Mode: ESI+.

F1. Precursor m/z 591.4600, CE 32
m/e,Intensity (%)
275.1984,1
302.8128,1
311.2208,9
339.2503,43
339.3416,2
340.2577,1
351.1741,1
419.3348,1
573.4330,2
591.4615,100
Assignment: Best ion formula, uncertain: C34H64NaO6+. RT 16.8 min.
Peaks:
- m/z 311.2208 C18H31O4+
- m/z 339.2503 C18H36NaO4+
- m/z 591.4615 C34H64NaO6+ precursor

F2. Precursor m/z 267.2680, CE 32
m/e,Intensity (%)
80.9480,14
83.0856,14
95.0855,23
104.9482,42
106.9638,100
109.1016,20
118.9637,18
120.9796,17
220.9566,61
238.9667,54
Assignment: Best ion formula, uncertain: C18H35O+. Some main peaks are unassigned, so the spectrum may be mixed. The spectrum may be mixed. RT 16.8 min.

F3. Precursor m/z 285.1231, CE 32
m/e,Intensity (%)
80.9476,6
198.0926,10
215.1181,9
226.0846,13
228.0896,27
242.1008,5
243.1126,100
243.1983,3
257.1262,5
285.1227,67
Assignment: Ion C16H17N2O3+, likely [M+H]+ of C16H16N2O3; structure open. RT 16.9 min.
Peaks:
- m/z 215.1181 C13H15N2O+
- m/z 228.0896 C13H12N2O2+•
- m/z 243.1126 C14H15N2O2+
- m/z 285.1227 C16H17N2O3+ precursor

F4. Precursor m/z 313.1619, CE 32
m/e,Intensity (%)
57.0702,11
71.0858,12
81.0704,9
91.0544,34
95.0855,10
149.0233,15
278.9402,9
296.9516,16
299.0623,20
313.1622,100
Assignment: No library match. No confident formula. Small ions: 95.0855 C7H11+, 91.0544 C7H7+, 81.0704 C6H9+, 71.0858 C5H11+, 57.0702 C4H9+. Commonly read as 91.0544 (benzyl or tropylium), though other structures fit. The spectrum may be mixed. RT 16.9 min.

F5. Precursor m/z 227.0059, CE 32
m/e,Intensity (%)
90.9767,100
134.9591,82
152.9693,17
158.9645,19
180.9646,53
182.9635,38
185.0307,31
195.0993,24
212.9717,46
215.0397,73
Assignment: Likely nickel adduct ion: NiC6H12NO3Na+. The spectrum may be mixed. RT 16.9 min.

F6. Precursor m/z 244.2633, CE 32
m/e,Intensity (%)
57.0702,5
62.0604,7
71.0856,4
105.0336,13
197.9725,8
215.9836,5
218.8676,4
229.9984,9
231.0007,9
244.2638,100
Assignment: Ion C15H34NO+, likely [M+H]+ of C15H33NO; structure open. RT 16.9 min.

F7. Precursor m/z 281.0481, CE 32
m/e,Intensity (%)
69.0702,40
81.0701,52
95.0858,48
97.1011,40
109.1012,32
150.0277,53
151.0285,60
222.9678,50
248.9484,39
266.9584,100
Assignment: Reads as inorganic or metal-containing ion. This scan alone may not settle the call. RT 16.9 min.

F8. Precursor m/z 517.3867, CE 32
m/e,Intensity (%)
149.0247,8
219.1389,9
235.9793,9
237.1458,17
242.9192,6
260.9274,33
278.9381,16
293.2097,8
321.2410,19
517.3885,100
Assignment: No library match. No confident formula. RT 16.9 min.

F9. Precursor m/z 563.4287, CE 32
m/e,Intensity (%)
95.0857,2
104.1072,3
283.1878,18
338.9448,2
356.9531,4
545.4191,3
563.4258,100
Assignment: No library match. No confident formula. Neutral losses: H2O to 545.4191. Small ions: 104.1072 C5H14NO+, 95.0857 C7H11+. Commonly read as 104.1072 (choline), though other structures fit. RT 16.9 min.

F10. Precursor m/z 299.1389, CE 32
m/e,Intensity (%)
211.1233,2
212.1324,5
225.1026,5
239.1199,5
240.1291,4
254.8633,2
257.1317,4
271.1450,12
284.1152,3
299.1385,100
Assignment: The ion is C17H19N2O3+. This scan alone may not settle the call. RT 16.9 min.

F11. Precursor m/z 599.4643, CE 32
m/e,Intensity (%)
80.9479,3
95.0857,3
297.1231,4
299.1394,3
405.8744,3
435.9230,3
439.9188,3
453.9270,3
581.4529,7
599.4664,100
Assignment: The ion is C36H64NaO5+. This ion alone may not settle the call. RT 16.9 min.

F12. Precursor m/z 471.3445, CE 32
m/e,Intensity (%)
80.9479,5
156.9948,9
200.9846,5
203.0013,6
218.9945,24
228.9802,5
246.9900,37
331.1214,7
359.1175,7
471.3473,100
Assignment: Best ion formula, uncertain: C28H48NaO4+. This scan alone may not settle the call. RT 16.9 min.

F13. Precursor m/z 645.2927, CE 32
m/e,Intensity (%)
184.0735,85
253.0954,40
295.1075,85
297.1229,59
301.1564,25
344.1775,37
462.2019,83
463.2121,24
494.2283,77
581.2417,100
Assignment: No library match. No confident formula. RT 16.9 min.

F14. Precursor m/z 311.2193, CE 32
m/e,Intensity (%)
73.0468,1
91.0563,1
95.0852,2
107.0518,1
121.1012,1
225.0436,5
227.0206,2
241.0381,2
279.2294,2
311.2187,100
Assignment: Best ion formula, uncertain: C16H32NaO4+. This scan alone may not settle the call. RT 16.9 min.

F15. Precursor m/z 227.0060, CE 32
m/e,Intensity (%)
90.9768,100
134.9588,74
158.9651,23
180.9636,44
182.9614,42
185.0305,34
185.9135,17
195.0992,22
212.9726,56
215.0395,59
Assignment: Reads as inorganic or metal-containing ion. The spectrum may be mixed. RT 16.9 min.

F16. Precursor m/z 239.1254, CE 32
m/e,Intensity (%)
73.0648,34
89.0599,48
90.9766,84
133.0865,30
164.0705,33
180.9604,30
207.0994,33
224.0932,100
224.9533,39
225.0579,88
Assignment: Reads as metal adduct ion. This scan alone may not settle the call. The spectrum may be mixed. RT 16.9 min.

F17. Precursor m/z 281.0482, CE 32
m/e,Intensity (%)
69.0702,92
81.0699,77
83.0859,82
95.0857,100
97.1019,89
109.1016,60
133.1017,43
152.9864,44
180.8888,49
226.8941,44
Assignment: Reads as inorganic or metal-containing ion. This scan alone may not settle the call. The spectrum may be mixed. RT 16.9 min.

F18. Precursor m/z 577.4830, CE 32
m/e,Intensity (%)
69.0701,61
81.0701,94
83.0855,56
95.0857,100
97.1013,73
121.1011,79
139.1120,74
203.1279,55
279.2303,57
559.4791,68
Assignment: A weak lead: FA 36:3;O4, C36H66O6, [M+H-H2O]+. RT 16.9 min.
Peaks:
- m/z 69.0701 C5H9+
- m/z 81.0701 C6H9+
- m/z 83.0855 C6H11+
- m/z 95.0857 C7H11+
- m/z 97.1013 C7H13+
- m/z 121.1011 C9H13+
- m/z 139.1120 C9H15O+
- m/z 203.1279 C10H19O4+

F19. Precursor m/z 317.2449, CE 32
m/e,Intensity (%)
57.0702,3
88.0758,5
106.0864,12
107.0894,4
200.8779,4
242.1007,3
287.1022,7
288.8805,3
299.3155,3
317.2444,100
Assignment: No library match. No confident formula. Small ions: 106.0864 C4H12NO2+, 88.0758 C4H10NO+, 57.0702 C4H9+. RT 16.9 min.

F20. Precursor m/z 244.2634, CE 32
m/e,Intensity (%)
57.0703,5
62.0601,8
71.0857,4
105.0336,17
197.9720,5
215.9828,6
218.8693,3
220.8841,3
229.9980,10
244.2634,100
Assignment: Ion C15H34NO+, likely [M+H]+ of C15H33NO; structure open. RT 16.9 min.

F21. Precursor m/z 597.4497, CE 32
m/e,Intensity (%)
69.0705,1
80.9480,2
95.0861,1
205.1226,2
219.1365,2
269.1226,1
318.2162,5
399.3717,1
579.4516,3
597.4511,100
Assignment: Best ion formula, uncertain: C36H62NaO5+. RT 16.9 min.
Peaks:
- m/z 69.0705 C5H9+
- m/z 95.0861 C7H11+
- m/z 205.1226 C13H17O2+
- m/z 219.1365 C12H20NaO2+
- m/z 597.4511 C36H62NaO5+ precursor

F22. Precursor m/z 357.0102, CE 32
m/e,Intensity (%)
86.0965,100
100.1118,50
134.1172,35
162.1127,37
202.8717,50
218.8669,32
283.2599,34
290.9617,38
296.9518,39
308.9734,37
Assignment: Reads as inorganic or metal-containing ion. RT 16.9 min.

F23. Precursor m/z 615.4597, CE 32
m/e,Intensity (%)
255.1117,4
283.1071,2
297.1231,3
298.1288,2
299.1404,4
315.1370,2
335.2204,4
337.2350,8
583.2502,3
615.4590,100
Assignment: Best ion formula, uncertain: C36H64NaO6+. This ion alone may not settle the call. RT 17.0 min.

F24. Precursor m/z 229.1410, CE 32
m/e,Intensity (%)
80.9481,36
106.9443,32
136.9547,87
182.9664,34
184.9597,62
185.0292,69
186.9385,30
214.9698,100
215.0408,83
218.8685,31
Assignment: Reads as inorganic or metal-containing ion. This scan alone may not settle the call. The spectrum may be mixed. RT 17.0 min.

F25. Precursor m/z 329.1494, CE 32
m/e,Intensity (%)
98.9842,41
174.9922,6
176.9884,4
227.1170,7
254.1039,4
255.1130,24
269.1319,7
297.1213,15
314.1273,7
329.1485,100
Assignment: Reads as metal adduct ion. The spectrum may be mixed. RT 17.0 min.

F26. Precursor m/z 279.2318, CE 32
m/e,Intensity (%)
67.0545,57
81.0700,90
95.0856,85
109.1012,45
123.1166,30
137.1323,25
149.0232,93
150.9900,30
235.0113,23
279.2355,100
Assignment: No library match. No confident formula. Small ions: 137.1323 C10H17+, 123.1166 C9H15+, 109.1012 C8H13+, 95.0856 C7H11+, 81.0700 C6H9+, 67.0545 C5H7+. RT 17.0 min.

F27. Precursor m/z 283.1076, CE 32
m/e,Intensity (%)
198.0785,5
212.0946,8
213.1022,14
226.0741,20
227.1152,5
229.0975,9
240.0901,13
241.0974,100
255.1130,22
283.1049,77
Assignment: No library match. Ranked ion formulas (unconfirmed): C16H15N2O3+ (75% of fragment height). The first would be C16H14N2O3 as [M+H]+. Under C16H15N2O3+: fragment formulas: 255.1130 C15H15N2O2+, 241.0974 C14H13N2O2+, 229.0975 C13H13N2O2+, 213.1022 C13H13N2O+. Neutral losses: C2H2O to 241.0974. The spectrum may be mixed. RT 17.0 min.

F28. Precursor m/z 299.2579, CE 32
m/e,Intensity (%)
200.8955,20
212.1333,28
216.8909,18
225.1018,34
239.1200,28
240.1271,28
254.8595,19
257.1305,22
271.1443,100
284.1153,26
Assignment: Best ion formula, uncertain: C18H35O3+. This scan alone may not settle the call. The spectrum may be mixed. RT 17.0 min.

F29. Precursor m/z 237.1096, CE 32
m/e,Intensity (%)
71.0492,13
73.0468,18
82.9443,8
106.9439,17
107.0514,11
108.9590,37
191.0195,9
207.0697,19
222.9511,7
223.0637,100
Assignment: Reads as siloxane background ion. The spectrum may be mixed. RT 17.0 min.

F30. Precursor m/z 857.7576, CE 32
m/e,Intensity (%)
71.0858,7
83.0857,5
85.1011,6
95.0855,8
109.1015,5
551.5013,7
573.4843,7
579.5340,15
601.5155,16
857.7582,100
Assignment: Best ion formula, uncertain: C53H102NaO6+. RT 17.0 min.
Peaks:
- m/z 71.0858 C5H11+
- m/z 83.0857 C6H11+
- m/z 85.1011 C6H13+
- m/z 95.0855 C7H11+
- m/z 109.1015 C8H13+
- m/z 551.5013 C33H68NaO4+
- m/z 573.4843 C35H66NaO4+
- m/z 601.5155 C37H70NaO4+
- m/z 857.7582 C53H102NaO6+ precursor

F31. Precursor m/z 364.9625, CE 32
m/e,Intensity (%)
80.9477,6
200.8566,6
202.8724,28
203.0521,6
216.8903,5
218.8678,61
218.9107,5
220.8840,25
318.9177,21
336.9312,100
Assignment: Reads as inorganic or metal-containing ion. The spectrum may be mixed. RT 17.0 min.

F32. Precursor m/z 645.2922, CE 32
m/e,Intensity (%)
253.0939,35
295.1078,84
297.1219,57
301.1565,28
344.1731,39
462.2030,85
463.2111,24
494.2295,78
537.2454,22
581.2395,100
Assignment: Ion C35H41N4O8+, likely [M+H]+ of C35H40N4O8; structure open. RT 17.0 min.
Peaks:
- m/z 253.0939 C10H13N4O4+
- m/z 295.1078 C17H15N2O3+
- m/z 301.1565 C20H19N3+•
- m/z 344.1731 C19H24N2O4+•
- m/z 462.2030 C26H28N3O5+
- m/z 463.2111 C28H31O6+
- m/z 494.2295 C27H32N3O6+
- m/z 581.2395 C33H33N4O6+
Ranked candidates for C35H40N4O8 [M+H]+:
- C=CC1=C(C)C(=C(OC)c2[nH]c(C(OC)c3[nH]c(C=C4NC(=O)C(C)=C4C=C)c(C)c3CCC(=O)O)c(CCC(=O)O)c2C)NC1=O 0.18
- none of these 0.82

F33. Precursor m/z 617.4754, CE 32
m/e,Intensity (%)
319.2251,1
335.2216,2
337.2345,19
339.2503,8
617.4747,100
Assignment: Best ion formula, uncertain: C36H66NaO6+. RT 17.0 min.
Peaks:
- m/z 319.2251 C18H32NaO3+
- m/z 335.2216 C20H31O4+
- m/z 337.2345 C18H34NaO4+
- m/z 339.2503 C18H36NaO4+
- m/z 617.4747 C36H66NaO6+ precursor

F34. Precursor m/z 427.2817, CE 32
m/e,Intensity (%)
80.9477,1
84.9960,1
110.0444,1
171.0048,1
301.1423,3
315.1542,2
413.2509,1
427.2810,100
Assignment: The ion is C25H40NaO4+. This scan alone may not settle the call. RT 17.0 min.

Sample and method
Source: Homo sapiens
MS platform: Thermo Q Exactive HF-X Orbitrap
Material: NIST SRM 1950 blood plasma
Run type: standard
This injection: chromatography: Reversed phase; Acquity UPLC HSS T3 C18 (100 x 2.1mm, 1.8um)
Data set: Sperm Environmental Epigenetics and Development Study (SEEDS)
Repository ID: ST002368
